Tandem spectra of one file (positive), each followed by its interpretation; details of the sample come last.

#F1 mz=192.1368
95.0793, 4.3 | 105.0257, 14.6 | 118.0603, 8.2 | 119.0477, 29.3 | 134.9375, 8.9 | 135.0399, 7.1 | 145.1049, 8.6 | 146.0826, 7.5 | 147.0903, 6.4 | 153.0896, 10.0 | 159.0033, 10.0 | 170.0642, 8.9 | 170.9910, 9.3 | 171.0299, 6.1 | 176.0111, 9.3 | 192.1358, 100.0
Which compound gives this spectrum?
Tentative composition C12H18NO+. A better scan would help confirm this. Observed at 195 s.

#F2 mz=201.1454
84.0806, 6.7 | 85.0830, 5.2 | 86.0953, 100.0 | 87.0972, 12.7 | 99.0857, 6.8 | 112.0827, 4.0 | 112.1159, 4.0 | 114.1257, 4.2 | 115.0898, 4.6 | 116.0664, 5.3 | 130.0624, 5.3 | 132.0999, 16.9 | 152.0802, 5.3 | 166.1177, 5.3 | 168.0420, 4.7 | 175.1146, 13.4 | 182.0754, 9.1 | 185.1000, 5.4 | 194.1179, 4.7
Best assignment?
No annotation. Observed at 137 s.

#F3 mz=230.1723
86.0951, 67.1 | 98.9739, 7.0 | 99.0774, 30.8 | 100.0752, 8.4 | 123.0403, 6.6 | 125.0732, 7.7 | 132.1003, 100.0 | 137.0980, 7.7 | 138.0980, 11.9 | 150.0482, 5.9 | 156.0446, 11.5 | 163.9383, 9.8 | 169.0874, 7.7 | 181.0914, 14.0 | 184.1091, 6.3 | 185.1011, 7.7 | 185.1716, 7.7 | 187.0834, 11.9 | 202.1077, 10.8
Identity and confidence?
By mass alone: 86.0951 C5H12N+. Commonly read as 86.0951 (leucine or isoleucine immonium), though other structures fit. Observed at 190 s.

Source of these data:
Mass spectrometer: maXis
Method: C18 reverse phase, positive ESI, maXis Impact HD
Run type: blank
Data set: HMP cultures full set
Tags: bacteria, cultures, gut
Accession: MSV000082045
